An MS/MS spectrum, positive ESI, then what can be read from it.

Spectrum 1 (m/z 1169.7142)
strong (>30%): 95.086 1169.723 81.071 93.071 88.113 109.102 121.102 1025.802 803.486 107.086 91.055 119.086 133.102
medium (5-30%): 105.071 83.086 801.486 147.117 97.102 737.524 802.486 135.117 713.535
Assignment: Fragments with one fitting formula: 121.102 C9H13+, 109.102 C8H13+, 107.086 C8H11+, 95.086 C7H11+, 93.071 C7H9+, 91.055 C7H7+, 88.113 C5H14N+, 81.071 C6H9+. Eluted at 858 s.

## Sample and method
Organism: Homo sapiens
Mass spectrometer: Q-Exactive
Preparation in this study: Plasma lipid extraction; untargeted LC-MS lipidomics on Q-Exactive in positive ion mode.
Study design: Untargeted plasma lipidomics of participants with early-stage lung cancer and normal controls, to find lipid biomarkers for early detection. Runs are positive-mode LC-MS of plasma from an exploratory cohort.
Method: positive mode LC-MS, Q-Exactive
Clinical group: early-stage lung cancer
Material: plasma
Study: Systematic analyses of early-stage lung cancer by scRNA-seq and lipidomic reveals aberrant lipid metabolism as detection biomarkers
